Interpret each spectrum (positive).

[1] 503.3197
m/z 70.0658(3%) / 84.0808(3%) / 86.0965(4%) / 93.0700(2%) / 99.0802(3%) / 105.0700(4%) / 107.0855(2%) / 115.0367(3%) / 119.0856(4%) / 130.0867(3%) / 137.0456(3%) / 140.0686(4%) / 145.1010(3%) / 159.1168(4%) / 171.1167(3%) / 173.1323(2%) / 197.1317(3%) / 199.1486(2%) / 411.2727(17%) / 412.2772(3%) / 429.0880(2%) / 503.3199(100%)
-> Low-mass fragments fit 173.1323 C13H17+, 171.1167 C13H15+, 159.1168 C12H15+, 145.1010 C11H13+, 130.0867 C6H12NO2+, 119.0856 C9H11+, 107.0855 C8H11+, 105.0700 C8H9+, 93.0700 C7H9+, 86.0965 C5H12N+, 84.0808 C5H10N+, 70.0658 C4H8N+. Often a marker: 86.0965 (leucine or isoleucine immonium), 84.0808 (lysine or pipecolate immonium), 70.0658 (proline immonium); isomers are possible. No confident formula. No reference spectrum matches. Elutes at 3.9 min.

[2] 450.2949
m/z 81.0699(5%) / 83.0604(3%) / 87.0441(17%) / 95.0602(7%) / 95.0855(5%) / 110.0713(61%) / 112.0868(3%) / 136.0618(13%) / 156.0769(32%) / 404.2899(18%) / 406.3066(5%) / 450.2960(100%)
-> Likely formula C24H39N3O5 ([M+H]+, ion C24H40N3O5+). Likely class: Carboxylic acids and derivatives. Elutes at 3.9 min.
Peaks:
- 450.2960 C24H40N3O5+ precursor
- 406.3066 C23H40N3O3+ (CO2 lost)
- 404.2899 C23H38N3O3+ (CH2O2 lost)
- 156.0769 C6H10N3O2+
- 112.0868 C5H10N3+
- 110.0713 C5H8N3+
- 95.0855 C7H11+
- 95.0602 C5H7N2+
- 87.0441 C4H7O2+
- 83.0604 C4H7N2+
- 81.0699 C6H9+

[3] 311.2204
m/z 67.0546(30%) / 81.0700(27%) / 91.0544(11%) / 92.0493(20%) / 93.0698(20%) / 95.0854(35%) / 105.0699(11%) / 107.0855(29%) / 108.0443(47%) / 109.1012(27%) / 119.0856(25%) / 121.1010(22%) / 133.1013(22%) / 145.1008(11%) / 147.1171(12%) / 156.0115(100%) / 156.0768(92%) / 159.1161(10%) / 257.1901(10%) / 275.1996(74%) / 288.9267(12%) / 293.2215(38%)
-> The ion is C18H31O4+. Elutes at 3.9 min.
Peaks:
- 275.1996 C18H27O2+ (2 H2O lost)
- 257.1901 C18H25O+ (3 H2O lost)
- 159.1161 C12H15+
- 147.1171 C11H15+
- 145.1008 C11H13+
- 133.1013 C10H13+
- 121.1010 C9H13+
- 119.0856 C9H11+
- 109.1012 C8H13+
- 107.0855 C8H11+
- 105.0699 C8H9+
- 95.0854 C7H11+
- 93.0698 C7H9+
- 91.0544 C7H7+
- 81.0700 C6H9+
- 67.0546 C5H7+

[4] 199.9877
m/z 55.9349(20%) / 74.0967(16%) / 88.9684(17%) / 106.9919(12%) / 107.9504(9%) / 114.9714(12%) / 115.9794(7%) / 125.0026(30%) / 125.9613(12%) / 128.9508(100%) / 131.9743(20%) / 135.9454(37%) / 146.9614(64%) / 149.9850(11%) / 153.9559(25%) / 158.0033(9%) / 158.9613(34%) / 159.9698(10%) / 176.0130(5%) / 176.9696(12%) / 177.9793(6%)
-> Reads as inorganic or metal-containing ion. Elutes at 3.9 min.

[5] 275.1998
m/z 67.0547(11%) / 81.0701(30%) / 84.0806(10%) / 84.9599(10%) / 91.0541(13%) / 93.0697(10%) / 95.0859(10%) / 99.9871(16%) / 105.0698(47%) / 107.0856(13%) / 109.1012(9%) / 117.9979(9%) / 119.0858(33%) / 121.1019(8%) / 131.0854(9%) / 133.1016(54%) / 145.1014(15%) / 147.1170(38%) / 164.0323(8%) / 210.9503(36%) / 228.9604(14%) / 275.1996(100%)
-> Low-mass fragments fit 147.1170 C11H15+, 145.1014 C11H13+, 133.1016 C10H13+, 131.0854 C10H11+, 121.1019 C9H13+, 119.0858 C9H11+, 109.1012 C8H13+, 107.0856 C8H11+, 105.0698 C8H9+, 95.0859 C7H11+, 93.0697 C7H9+, 91.0541 C7H7+, 84.0806 C5H10N+, 81.0701 C6H9+, 67.0547 C5H7+. Often a marker: 91.0541 (benzyl or tropylium), 84.0806 (lysine or pipecolate immonium); isomers are possible. No confident formula. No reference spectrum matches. Elutes at 3.9 min.

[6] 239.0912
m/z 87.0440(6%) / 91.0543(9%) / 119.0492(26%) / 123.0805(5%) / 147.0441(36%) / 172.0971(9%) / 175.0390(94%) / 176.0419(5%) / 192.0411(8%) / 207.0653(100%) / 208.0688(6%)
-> Likely Methyl sinapate, COC(=O)C=Cc1cc(OC)c(O)c(OC)c1 (C12H14O5, [M+H]+). Likely class: Cinnamic acids and derivatives. Elutes at 4.0 min.
Ranked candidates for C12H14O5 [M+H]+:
- Methyl sinapate, COC(=O)C=Cc1cc(OC)c(O)c(OC)c1 (0.75)
- methyl 5-hydroxy-4-methoxy-2-(1-methoxyethenyl)benzoate, C=C(OC)c1cc(OC)c(O)cc1C(=O)OC (0.07)
- something else (0.18)
Peaks:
- 207.0653 C11H11O4+ (CH4O lost)
- 175.0390 C10H7O3+ (C2H8O2 lost)
- 147.0441 C9H7O2+ coumaroyl acylium
- 123.0805 C8H11O+
- 119.0492 C8H7O+
- 91.0543 C7H7+ benzyl/tropylium
- 87.0440 C4H7O2+ from *C=CC(=O)OC

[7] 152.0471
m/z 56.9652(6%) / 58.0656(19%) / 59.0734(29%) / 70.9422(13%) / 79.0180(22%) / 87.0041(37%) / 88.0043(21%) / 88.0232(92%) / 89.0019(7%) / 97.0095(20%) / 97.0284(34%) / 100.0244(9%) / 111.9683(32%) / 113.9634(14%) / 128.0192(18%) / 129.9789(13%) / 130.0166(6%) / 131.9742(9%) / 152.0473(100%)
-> Tentative composition C6H11KNO+. This ion alone may not settle the call. Much of the strong signal is not assigned to this ion. Elutes at 4.0 min.

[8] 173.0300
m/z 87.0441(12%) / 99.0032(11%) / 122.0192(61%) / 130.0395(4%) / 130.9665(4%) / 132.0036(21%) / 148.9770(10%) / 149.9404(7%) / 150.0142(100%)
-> Reads as inorganic or metal-containing ion. A better scan would help confirm this. Elutes at 4.0 min.

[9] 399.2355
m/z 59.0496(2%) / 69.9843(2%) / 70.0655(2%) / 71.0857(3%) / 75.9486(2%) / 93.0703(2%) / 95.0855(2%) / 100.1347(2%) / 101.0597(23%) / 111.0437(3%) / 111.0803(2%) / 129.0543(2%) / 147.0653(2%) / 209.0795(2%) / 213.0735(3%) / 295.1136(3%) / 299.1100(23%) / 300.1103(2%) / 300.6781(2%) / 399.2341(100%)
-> Tentative composition C19H36NaO7+. This ion alone may not settle the call. Elutes at 4.0 min.
Peaks:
- 399.2341 C19H36NaO7+ precursor
- 299.1100 C12H20NaO7+
- 213.0735 C8H14NaO5+
- 147.0653 C6H11O4+
- 129.0543 C6H9O3+
- 111.0803 C7H11O+
- 111.0437 C6H7O2+
- 101.0597 C5H9O2+
- 95.0855 C7H11+
- 93.0703 C7H9+
- 71.0857 C5H11+
- 59.0496 C3H7O+

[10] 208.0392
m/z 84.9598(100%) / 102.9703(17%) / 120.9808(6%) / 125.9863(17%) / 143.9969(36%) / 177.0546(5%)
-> Reads as calcium adduct ion (CaC7H10N3O2+). Elutes at 4.0 min.

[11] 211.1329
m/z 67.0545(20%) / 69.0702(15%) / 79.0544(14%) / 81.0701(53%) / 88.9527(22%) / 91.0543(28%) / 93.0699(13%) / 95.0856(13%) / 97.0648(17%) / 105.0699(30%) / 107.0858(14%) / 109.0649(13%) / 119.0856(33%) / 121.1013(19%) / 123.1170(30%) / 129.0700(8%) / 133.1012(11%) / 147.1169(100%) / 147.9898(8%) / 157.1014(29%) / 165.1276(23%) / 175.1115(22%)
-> Tentatively the lipid FA 12:2;O2 (C12H20O4, [M+H-H2O]+). Elutes at 4.1 min.
Peaks:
- 175.1115 C12H15O+ (2 H2O lost)
- 165.1276 C11H17O+ (CH2O2 lost)
- 157.1014 C12H13+ (3 H2O lost)
- 147.1169 C11H15+ (CH2O2 + H2O lost)
- 133.1012 C10H13+ (C2H6O3 lost)
- 129.0700 C10H9+ (C2H10O3 lost)
- 123.1170 C9H15+ (C3H4O3 lost)
- 121.1013 C9H13+ (C3H6O3 lost)
- 119.0856 C9H11+ (C3H8O3 lost)
- 109.0649 C7H9O+
- 107.0858 C8H11+
- 105.0699 C8H9+
- 97.0648 C6H9O+
- 95.0856 C7H11+
- 93.0699 C7H9+
- 91.0543 C7H7+
- 81.0701 C6H9+
- 79.0544 C6H7+
- 69.0702 C5H9+
- 67.0545 C5H7+

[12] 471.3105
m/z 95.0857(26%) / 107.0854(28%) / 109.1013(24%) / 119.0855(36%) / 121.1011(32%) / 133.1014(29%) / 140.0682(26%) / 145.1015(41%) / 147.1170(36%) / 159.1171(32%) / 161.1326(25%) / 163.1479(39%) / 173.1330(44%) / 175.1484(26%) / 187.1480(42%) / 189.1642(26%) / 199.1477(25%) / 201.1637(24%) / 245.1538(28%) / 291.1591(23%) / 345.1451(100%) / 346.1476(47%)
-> Low-mass fragments fit 173.1330 C13H17+, 163.1479 C12H19+, 161.1326 C12H17+, 159.1171 C12H15+, 147.1170 C11H15+, 145.1015 C11H13+, 133.1014 C10H13+, 121.1011 C9H13+, 119.0855 C9H11+, 109.1013 C8H13+, 107.0854 C8H11+, 95.0857 C7H11+. No confident formula. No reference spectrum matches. Elutes at 4.1 min.

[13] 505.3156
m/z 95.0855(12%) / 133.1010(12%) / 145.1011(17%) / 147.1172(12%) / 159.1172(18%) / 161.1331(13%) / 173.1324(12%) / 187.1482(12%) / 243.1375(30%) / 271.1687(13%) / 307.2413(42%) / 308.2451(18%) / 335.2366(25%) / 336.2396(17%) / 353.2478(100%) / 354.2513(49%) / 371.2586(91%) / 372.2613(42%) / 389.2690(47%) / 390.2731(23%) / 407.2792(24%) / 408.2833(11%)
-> Likely formula C29H44O7 ([M+H]+, ion C29H45O7+). A better scan would help confirm this. Elutes at 4.1 min.
Peaks:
- 407.2792 C24H39O5+ (C5H6O2 lost)
- 389.2690 C24H37O4+
- 371.2586 C24H35O3+
- 353.2478 C24H33O2+
- 307.2413 C23H31+
- 271.1687 C18H23O2+
- 243.1375 C16H19O2+
- 187.1482 C14H19+
- 173.1324 C13H17+
- 161.1331 C12H17+
- 159.1172 C12H15+
- 147.1172 C11H15+
- 145.1011 C11H13+
- 133.1010 C10H13+
- 95.0855 C7H11+

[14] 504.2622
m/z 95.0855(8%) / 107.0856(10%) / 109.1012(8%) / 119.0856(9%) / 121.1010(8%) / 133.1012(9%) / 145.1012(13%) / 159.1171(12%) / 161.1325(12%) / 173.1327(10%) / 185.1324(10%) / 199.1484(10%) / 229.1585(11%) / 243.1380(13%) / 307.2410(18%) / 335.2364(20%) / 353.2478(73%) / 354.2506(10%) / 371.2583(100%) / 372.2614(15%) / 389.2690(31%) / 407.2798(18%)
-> Likely formula C24H38O8S ([M+NH4]+, ion C24H42NO8S+). Elutes at 4.1 min.

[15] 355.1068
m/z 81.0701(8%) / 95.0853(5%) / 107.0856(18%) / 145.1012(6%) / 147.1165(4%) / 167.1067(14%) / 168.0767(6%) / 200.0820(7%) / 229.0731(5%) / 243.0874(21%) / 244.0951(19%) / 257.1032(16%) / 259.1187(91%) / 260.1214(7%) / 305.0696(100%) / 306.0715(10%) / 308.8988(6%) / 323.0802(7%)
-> Likely formula C14H18N4O5S ([M+H]+, ion C14H19N4O5S+). Elutes at 4.1 min.
Peaks:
- 323.0802 C13H15N4O4S+ (CH4O lost)
- 305.0696 C13H13N4O3S+ (CH6O2 lost)
- 259.1187 C13H15N4O2+ (CH4O3S lost)
- 257.1032 C13H13N4O2+ (CH6O3S lost)
- 244.0951 C12H12N4O2+•
- 243.0874 C12H11N4O2+
- 200.0820 C11H10N3O+
- 168.0767 C7H10N3O2+
- 167.1067 C10H15O2+
- 147.1165 C11H15+
- 145.1012 C11H13+
- 107.0856 C8H11+
- 95.0853 C7H11+
- 81.0701 C6H9+

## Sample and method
Sample origin: Mus musculus
MS platform: Q Exactive
Preparation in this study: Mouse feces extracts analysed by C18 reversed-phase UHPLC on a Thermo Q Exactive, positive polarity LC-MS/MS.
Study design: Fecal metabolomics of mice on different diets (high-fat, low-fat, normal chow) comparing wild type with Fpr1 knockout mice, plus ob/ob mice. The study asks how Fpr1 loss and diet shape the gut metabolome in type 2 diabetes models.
Material: feces
Medium: normal chow diet
Genotype: wild type
Study: SEED - Fpr1
Repository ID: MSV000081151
